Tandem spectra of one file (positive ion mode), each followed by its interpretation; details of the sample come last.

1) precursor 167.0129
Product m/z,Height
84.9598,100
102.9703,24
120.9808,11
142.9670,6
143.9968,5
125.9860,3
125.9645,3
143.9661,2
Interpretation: Reads as inorganic or metal-containing ion. Confidence 0.80. Eluted at 4.6 min.

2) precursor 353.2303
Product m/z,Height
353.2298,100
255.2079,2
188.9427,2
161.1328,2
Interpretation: Ion formula probably C18H34NaO5+. Confidence 0.51. Eluted at 4.4 min.

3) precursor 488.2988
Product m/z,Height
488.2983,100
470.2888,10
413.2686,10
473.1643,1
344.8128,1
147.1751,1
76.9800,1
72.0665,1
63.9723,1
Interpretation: Neutral losses: H2O to 470.2888. Assigned ions: 470.2888 C26H41NNaO5+, 413.2686 C26H37O4+. Tentatively glycocholic acid, CC(CCC(=O)NCC(=O)O)C1CCC2C3C(O)CC4CC(O)CCC4(C)C3CC(O)C12C or a related isomer (C26H43NO6, [M+Na]+). Class: Steroids and steroid derivatives. Confidence 0.66. Eluted at 4.5 min.
Candidates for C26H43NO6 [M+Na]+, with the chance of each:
  glycocholic acid, CC(CCC(=O)NCC(=O)O)C1CCC2C3C(O)CC4CC(O)CCC4(C)C3CC(O)C12C (30%)
  CC(CCC(=O)NCC(=O)O)C1CCC2C3(O)CCC4CC(O)CCC4(C)C3CC(O)C12C (9%)
  CC(CCC(=O)NCC(=O)O)C1CCC2C3CC(O)C4CC(O)CCC4(C)C3CC(O)C12C (8%)
  not listed (53%)

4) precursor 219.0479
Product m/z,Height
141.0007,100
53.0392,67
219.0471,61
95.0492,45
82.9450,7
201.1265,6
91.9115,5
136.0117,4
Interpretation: Neutral losses: C6H6 to 141.0007. Fragments: 141.0007 C6H5O2S+, 95.0492 C6H7O+, 53.0392 C4H5+. [M+H]+ of C12H10O2S, probably Diphenylsulfone, O=S(=O)(c1ccccc1)c1ccccc1. Confidence 0.87. Eluted at 4.7 min.
Candidates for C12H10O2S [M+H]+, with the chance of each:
  Diphenylsulfone, O=S(=O)(c1ccccc1)c1ccccc1 (87%)
  not listed (13%)

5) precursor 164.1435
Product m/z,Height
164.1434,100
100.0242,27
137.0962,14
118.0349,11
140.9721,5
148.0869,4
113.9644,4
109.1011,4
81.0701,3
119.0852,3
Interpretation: Neutral losses: C2H7N to 119.0852. Ion formula probably C11H18N+. Another ion of the same compound would help confirm this. Eluted at 4.5 min.

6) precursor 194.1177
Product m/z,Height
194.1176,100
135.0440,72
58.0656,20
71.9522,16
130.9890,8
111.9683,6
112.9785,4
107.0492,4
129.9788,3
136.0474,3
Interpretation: Neutral losses: C3H9N to 135.0440. Assigned ions: 135.0440 C8H7O2+, 107.0492 C7H7O+, 58.0656 C3H8N+. C11H16NO2+; most likely C11H16NO2 as [M]+. No structure assigned. Confidence 0.81. Eluted at 4.6 min.
Candidates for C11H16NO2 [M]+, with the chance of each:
  (4-carboxyphenyl)methyl-trimethylazanium, C[N+](C)(C)Cc1ccc(C(=O)O)cc1 (48%)
  (3-carboxyphenyl)methyl-trimethylazanium, C[N+](C)(C)Cc1cccc(C(=O)O)c1 (3%)
  not listed (49%)

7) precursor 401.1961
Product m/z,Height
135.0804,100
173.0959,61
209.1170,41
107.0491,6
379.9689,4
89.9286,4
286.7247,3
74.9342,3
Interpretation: Fragments: 209.1170 C12H17O3+, 173.0959 C12H13O+, 135.0804 C9H11O+, 107.0491 C7H7O+. C23H29O6+; most likely C23H28O6 as [M+H]+. No structure assigned. Class: Benzene and substituted derivatives. Confidence 0.79. Eluted at 4.6 min.

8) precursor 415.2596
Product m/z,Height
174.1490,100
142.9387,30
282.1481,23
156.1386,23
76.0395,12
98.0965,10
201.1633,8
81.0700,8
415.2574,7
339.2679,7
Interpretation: Ion formula probably C24H35N2O4+. This scan alone may not settle the call. Confidence 0.69. Eluted at 4.4 min.

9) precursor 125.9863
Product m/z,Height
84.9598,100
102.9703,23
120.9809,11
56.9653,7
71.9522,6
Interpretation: Likely calcium adduct ion: CaC3H4NO2+. Confidence 0.65. Eluted at 4.5 min.

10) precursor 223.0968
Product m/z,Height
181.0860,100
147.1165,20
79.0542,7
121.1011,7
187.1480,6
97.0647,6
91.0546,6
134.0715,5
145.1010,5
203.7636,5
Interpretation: Neutral losses: C2H2O to 181.0860. Peaks explained: 181.0860 C10H13O3+, 79.0542 C6H7+. C12H15O4+; most likely C12H14O4 as [M+H]+. No structure assigned. Confidence 0.79. Eluted at 4.4 min.

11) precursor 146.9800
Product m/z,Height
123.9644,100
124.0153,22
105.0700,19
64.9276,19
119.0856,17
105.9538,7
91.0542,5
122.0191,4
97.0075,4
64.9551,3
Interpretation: Reads as inorganic or metal-containing ion. This scan alone may not settle the call. Confidence 0.77. Eluted at 4.7 min.

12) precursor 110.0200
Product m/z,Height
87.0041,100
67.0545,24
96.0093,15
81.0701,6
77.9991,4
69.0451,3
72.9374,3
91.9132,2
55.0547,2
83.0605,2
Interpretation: Likely magnesium adduct ion: MgC2H4N3O+. This scan alone may not settle the call. Confidence 0.90. Eluted at 4.5 min.

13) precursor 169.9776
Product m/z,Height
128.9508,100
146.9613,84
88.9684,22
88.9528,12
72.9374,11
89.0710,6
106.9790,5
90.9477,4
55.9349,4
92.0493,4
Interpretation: Reads as inorganic or metal-containing ion. Confidence 0.80. Eluted at 4.7 min.

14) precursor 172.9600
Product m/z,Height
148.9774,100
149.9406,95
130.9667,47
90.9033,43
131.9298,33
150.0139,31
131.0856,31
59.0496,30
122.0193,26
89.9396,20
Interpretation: Reads as inorganic or metal-containing ion. Confidence 0.80. Eluted at 4.6 min.

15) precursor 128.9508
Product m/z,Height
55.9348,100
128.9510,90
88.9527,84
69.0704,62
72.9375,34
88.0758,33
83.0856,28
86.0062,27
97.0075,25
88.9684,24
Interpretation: Reads as inorganic or metal-containing ion. This scan alone may not settle the call. Confidence 0.78. Eluted at 4.7 min.

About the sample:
Organism or sample type: Homo sapiens
MS platform: Q Exactive
Clinical group: sleep deprivation
Method: C18 positive mode Q Exactive
Extract: methanol-water (4:1)
Sampling clock time: 23:15
Time: Visit2
Material: blood plasma
Study: ONR Primary - Human-Plasma
Accession: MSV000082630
